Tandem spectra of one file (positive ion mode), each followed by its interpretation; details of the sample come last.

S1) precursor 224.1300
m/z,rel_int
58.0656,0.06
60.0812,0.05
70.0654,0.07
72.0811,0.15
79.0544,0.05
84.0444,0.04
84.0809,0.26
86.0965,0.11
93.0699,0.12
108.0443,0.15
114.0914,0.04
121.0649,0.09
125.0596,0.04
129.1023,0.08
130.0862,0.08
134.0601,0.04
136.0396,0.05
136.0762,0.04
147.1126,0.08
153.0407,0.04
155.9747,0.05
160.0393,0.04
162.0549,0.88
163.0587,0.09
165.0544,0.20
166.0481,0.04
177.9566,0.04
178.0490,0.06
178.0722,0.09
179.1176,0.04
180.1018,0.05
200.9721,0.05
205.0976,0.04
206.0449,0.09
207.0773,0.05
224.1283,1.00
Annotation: Ion formula probably C12H18NO3+. Eluted at 29 s.

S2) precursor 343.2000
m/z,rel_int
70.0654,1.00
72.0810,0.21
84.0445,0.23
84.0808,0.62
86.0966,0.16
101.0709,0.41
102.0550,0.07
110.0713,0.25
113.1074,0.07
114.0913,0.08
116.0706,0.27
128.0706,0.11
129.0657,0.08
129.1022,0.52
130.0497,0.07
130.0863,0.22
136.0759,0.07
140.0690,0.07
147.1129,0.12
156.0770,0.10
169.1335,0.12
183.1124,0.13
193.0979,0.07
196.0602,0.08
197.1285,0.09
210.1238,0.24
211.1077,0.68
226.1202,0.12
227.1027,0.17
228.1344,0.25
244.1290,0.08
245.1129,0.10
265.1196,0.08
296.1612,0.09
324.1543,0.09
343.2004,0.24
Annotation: Likely formula C15H26N4O5 ([M+H]+, ion C15H27N4O5+). Eluted at 27 s.

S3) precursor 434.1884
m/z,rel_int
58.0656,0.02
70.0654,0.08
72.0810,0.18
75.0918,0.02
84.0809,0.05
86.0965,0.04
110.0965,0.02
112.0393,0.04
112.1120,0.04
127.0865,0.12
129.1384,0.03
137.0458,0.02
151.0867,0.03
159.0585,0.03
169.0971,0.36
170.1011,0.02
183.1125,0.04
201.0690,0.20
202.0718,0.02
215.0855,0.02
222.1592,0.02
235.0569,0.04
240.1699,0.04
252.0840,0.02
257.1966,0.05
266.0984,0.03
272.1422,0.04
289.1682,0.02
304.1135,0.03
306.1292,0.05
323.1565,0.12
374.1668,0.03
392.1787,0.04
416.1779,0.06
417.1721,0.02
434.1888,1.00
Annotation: Likely formula C17H31N5O4S2 ([M+H]+, ion C17H32N5O4S2+). Class: Carboxylic acids and derivatives. Eluted at 26 s.

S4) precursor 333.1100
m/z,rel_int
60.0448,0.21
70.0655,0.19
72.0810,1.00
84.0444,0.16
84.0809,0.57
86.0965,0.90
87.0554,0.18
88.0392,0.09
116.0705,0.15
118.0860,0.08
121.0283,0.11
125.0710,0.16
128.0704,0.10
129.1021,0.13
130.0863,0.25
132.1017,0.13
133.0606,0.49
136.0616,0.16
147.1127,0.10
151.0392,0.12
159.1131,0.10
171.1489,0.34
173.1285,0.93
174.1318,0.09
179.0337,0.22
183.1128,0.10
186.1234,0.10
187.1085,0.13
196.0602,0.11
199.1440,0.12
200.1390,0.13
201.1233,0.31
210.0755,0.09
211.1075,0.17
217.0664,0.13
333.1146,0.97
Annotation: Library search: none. Formula: undetermined. Low-mass fragments fit 116.0705 C5H10NO2+, 87.0554 C3H7N2O+, 86.0965 C5H12N+, 84.0809 C5H10N+, 84.0444 C4H6NO+, 72.0810 C4H10N+, 70.0655 C4H8N+, 60.0448 C2H6NO+. Often a marker: 86.0965 (leucine or isoleucine immonium), 84.0809 (lysine or pipecolate immonium), 84.0444 (glutamate or glutamine fragment); isomers are possible. Eluted at 25 s.

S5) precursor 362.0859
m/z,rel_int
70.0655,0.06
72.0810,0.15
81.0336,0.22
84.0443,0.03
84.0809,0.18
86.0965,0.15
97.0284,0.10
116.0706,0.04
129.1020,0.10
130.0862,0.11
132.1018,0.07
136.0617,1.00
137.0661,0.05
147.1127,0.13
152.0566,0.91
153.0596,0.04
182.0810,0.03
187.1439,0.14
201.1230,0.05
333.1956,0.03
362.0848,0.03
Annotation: Ion formula probably C11H17N5O7P+. Eluted at 23 s.
Candidates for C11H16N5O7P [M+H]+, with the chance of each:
  COP(=O)(O)OC1C(CO)OC(n2cnc3c(N)ncnc32)C1O, p=0.30
  COP(=O)(O)OCC1OC(n2cnc3c(N)ncnc32)C(O)C1O, p=0.03
  none of these, p=0.67

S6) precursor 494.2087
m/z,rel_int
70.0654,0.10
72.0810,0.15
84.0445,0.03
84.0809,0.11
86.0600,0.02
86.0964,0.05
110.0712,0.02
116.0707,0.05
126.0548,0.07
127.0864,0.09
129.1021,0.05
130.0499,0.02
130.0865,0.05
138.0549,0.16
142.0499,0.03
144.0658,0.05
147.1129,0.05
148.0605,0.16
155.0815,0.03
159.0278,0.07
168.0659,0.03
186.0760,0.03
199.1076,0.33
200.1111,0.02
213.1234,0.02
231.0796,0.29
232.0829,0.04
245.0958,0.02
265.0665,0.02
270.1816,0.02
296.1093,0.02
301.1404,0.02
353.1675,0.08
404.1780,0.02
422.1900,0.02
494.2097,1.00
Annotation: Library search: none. Formula: undetermined. Low-mass fragments fit 144.0658 C6H10NO3+, 142.0499 C6H8NO3+, 116.0707 C5H10NO2+, 86.0964 C5H12N+, 84.0809 C5H10N+, 84.0445 C4H6NO+, 72.0810 C4H10N+, 70.0654 C4H8N+. Often a marker: 86.0964 (leucine or isoleucine immonium), 84.0809 (lysine or pipecolate immonium), 70.0654 (proline immonium); isomers are possible. Eluted at 28 s.

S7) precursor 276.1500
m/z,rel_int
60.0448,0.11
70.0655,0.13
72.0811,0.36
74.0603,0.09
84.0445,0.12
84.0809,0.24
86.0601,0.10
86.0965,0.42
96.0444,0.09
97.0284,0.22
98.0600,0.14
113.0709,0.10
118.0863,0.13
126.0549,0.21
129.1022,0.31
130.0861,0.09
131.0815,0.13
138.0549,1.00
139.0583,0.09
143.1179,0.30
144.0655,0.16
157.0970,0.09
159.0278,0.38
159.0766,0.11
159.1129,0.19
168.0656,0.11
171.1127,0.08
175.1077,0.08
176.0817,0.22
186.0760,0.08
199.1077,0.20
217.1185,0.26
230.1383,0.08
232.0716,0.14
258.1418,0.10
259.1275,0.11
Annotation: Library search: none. Formula: undetermined. Low-mass fragments fit 113.0709 C5H9N2O+, 86.0965 C5H12N+, 84.0809 C5H10N+, 74.0603 C3H8NO+, 72.0811 C4H10N+, 70.0655 C4H8N+, 60.0448 C2H6NO+. Often a marker: 86.0965 (leucine or isoleucine immonium), 84.0809 (lysine or pipecolate immonium); isomers are possible. Eluted at 25 s.

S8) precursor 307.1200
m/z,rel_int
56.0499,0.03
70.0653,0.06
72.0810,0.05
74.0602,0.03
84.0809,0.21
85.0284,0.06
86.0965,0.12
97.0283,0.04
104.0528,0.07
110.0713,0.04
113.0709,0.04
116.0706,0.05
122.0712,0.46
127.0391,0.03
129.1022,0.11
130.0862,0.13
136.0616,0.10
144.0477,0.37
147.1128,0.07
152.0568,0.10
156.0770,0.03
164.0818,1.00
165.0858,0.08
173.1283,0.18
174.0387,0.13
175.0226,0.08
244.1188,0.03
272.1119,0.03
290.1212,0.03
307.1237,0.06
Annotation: Likely formula C14H19N4O2S ([M]+, ion C14H19N4O2S+). Eluted at 27 s.
Candidates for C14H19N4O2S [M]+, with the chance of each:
  CC(=O)Nc1nc(C)ncc1C[n+]1csc(CCO)c1C (in silico), p=0.16
  CC(=O)OCCc1sc[n+](Cc2cnc(C)nc2N)c1C, p=0.08
  CC(=O)Nc1ccc(C[n+]2csc(CCO)c2C)c(N)n1, p=0.05
  none of these, p=0.71

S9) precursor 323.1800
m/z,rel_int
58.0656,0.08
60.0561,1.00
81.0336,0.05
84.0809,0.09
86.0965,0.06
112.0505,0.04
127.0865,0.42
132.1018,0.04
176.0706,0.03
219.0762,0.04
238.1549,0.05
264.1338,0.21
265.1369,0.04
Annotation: Ion formula probably C14H23N6O3+. Eluted at 24 s.

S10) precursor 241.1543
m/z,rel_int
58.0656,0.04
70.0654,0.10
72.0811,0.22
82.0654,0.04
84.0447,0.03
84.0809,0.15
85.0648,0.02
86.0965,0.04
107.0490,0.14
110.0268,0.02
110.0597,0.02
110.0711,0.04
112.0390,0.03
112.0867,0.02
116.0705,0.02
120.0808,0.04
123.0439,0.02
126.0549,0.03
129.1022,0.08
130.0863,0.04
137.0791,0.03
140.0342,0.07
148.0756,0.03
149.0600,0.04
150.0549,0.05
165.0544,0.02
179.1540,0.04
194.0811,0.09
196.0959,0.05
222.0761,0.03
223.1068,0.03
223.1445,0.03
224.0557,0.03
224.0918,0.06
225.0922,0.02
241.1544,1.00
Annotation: Ion formula probably C12H21N2O3+. Eluted at 26 s.

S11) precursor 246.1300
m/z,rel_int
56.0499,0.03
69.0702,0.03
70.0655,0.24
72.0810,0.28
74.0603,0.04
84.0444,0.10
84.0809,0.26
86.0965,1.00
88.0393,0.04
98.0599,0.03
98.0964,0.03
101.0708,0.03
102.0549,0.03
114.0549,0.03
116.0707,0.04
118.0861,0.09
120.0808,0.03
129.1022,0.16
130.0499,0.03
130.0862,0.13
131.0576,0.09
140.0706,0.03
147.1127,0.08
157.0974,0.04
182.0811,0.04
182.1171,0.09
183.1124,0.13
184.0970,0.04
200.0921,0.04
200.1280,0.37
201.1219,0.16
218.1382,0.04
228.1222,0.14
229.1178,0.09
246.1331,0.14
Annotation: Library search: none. Formula: undetermined. Low-mass fragments fit 118.0861 C5H12NO2+, 86.0965 C5H12N+, 84.0809 C5H10N+, 72.0810 C4H10N+, 70.0655 C4H8N+. Often a marker: 86.0965 (leucine or isoleucine immonium), 84.0809 (lysine or pipecolate immonium), 70.0655 (proline immonium); isomers are possible. Eluted at 27 s.

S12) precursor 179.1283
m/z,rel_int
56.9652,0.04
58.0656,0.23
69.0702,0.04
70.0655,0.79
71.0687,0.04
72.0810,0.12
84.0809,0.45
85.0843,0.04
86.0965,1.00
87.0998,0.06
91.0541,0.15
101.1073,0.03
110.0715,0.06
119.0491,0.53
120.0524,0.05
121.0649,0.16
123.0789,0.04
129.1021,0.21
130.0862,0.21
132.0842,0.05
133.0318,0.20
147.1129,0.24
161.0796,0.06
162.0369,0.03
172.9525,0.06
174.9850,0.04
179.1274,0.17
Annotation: Ion formula probably C9H15N4+. The call may need more than this one scan. Eluted at 28 s.

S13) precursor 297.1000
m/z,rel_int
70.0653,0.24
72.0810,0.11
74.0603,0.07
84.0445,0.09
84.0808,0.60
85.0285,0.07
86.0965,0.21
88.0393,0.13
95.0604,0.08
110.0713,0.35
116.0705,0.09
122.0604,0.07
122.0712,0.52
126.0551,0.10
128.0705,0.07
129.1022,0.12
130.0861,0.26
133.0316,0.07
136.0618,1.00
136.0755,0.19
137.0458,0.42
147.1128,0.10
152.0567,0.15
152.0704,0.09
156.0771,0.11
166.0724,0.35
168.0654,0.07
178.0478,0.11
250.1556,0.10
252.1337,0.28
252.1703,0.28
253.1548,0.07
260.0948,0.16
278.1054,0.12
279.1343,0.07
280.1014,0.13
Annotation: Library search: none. Formula: undetermined. Low-mass fragments fit 116.0705 C5H10NO2+, 95.0604 C5H7N2+, 88.0393 C3H6NO2+, 86.0965 C5H12N+, 84.0808 C5H10N+, 84.0445 C4H6NO+, 72.0810 C4H10N+, 70.0653 C4H8N+. Often a marker: 86.0965 (leucine or isoleucine immonium), 84.0808 (lysine or pipecolate immonium), 70.0653 (proline immonium); isomers are possible. Eluted at 26 s.

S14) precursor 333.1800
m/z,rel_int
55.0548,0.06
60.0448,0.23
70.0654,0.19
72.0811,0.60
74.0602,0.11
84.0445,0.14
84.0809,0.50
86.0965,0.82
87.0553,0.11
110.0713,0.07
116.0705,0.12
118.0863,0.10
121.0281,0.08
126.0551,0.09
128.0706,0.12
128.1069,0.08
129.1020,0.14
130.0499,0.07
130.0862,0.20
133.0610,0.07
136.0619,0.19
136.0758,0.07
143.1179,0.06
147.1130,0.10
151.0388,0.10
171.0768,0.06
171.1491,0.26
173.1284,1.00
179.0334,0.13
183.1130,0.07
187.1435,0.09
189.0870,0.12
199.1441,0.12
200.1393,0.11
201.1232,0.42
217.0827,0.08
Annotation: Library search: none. Tentative formulas, best first: C18H25N2O4+ 0.36. Low-mass fragments fit 116.0705 C5H10NO2+, 87.0553 C3H7N2O+, 86.0965 C5H12N+, 84.0809 C5H10N+, 84.0445 C4H6NO+, 72.0811 C4H10N+, 70.0654 C4H8N+, 60.0448 C2H6NO+. Often a marker: 86.0965 (leucine or isoleucine immonium), 84.0809 (lysine or pipecolate immonium), 70.0654 (proline immonium); isomers are possible. Eluted at 29 s.

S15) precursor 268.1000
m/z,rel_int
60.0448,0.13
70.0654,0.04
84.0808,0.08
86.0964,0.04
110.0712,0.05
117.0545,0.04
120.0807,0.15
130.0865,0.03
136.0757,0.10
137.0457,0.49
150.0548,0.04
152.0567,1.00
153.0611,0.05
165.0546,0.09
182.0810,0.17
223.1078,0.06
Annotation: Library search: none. Formula: undetermined. Low-mass fragments fit 120.0807 C8H10N+, 84.0808 C5H10N+, 60.0448 C2H6NO+. Often a marker: 120.0807 (phenylalanine immonium); isomers are possible. Eluted at 28 s.

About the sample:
Source: Mus musculus
Acquired on: Q Exactive
Preparation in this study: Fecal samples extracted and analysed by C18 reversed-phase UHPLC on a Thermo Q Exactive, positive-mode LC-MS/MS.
Material: feces
Time: before sleep disruption
Method: C18 RP UHPLC, Q Exactive, positive mode
Strain: C57BL/6N
Medium: regular chow diet
Latitude and longitude as deposited: 42.06 N, 87.67 W
Treatment: control (no sleep disruption)
Title: ONR MouseStudy
